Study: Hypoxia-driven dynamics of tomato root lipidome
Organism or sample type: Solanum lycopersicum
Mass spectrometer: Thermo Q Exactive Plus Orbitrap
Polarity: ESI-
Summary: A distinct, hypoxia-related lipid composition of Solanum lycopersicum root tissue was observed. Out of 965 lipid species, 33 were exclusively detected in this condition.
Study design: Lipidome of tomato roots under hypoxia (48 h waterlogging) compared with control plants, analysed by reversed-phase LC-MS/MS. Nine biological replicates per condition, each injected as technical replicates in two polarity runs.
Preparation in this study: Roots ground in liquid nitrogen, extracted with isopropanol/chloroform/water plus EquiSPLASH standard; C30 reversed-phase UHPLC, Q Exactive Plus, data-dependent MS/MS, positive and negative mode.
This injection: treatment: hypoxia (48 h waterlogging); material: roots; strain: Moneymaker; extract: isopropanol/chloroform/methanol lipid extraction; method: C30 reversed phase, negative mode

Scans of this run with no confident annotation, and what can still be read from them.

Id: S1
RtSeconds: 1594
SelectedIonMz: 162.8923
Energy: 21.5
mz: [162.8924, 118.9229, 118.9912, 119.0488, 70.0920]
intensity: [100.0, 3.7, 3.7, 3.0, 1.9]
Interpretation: Likely inorganic or metal-containing ion. This scan alone may not settle the call.

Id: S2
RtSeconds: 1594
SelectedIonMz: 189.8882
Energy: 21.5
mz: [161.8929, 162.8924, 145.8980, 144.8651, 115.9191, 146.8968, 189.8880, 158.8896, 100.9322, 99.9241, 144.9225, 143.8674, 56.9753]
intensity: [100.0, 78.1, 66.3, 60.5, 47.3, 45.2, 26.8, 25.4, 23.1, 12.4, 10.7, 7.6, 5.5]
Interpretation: Likely inorganic or metal-containing ion. The spectrum may be mixed.

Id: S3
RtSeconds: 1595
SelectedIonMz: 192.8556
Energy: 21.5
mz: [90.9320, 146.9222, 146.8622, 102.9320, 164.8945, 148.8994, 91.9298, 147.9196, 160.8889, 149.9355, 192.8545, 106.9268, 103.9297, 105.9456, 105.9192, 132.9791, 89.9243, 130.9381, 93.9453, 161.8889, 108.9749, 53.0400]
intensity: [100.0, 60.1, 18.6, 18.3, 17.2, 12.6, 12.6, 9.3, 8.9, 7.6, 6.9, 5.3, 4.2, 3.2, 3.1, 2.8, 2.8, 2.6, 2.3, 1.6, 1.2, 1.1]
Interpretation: Likely inorganic or metal-containing ion. The spectrum may be mixed.

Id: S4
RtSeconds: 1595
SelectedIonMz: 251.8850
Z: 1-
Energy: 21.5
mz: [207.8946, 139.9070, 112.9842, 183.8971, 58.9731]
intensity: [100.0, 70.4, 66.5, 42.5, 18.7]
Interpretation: Likely inorganic or metal-containing ion.

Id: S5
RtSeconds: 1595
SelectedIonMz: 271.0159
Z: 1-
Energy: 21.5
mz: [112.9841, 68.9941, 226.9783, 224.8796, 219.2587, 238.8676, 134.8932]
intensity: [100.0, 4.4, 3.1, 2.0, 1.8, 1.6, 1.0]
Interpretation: Likely inorganic or metal-containing ion.

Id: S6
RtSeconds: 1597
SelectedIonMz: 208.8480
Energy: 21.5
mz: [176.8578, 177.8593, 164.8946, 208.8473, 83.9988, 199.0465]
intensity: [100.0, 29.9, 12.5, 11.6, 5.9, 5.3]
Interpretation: Likely inorganic or metal-containing ion.

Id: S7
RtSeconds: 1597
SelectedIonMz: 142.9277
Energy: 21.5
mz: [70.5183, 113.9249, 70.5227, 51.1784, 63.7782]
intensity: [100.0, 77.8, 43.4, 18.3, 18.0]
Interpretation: Likely inorganic or metal-containing ion. This scan alone may not settle the call. The spectrum may be mixed.

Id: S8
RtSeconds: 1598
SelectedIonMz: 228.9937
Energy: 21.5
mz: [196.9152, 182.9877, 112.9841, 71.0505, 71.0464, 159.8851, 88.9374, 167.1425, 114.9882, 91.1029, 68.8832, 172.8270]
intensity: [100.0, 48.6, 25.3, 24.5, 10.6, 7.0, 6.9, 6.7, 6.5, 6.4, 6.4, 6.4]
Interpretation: Likely inorganic or metal-containing ion. The spectrum may be mixed.

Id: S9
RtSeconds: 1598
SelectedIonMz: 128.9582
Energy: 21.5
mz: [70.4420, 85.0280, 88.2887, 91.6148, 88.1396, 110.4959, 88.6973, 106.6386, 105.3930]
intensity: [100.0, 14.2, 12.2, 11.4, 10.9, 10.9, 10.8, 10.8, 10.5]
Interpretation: Likely inorganic or metal-containing ion. This scan alone may not settle the call. The spectrum may be mixed.

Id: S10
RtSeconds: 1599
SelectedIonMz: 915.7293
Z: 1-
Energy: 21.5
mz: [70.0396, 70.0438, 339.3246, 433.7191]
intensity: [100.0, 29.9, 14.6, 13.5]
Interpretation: Ion formula probably C56H99O9-. This scan alone may not settle the call. Some main peaks are unassigned, so the spectrum may be mixed.

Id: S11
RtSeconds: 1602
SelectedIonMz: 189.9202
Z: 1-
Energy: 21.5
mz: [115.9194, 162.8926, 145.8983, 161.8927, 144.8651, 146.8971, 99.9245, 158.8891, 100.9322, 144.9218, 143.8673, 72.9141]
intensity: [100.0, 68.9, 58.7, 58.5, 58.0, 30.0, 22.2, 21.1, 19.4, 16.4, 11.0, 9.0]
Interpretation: Likely inorganic or metal-containing ion.

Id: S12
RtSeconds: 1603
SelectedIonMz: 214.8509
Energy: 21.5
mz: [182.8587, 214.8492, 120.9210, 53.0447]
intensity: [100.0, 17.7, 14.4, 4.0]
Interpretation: Likely inorganic or metal-containing ion. This scan alone may not settle the call. The spectrum may be mixed.

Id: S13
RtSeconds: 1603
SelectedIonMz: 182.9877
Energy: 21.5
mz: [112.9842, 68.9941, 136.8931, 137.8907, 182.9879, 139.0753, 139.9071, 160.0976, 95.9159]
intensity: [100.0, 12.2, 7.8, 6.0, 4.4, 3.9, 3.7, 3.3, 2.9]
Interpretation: Likely inorganic or metal-containing ion. This scan alone may not settle the call.

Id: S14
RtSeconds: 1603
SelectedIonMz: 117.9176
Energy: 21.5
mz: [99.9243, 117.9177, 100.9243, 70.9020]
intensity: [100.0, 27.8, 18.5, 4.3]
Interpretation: Likely inorganic or metal-containing ion. The spectrum may be mixed.

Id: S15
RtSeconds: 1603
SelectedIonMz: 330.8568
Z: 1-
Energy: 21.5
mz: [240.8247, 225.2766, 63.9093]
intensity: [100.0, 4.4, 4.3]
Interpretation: Likely inorganic or metal-containing ion. This scan alone may not settle the call.

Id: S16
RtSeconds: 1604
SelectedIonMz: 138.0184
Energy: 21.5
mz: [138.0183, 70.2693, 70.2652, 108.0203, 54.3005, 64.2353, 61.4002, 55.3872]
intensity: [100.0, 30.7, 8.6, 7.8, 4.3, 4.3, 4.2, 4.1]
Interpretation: Likely inorganic or metal-containing ion. This scan alone may not settle the call.
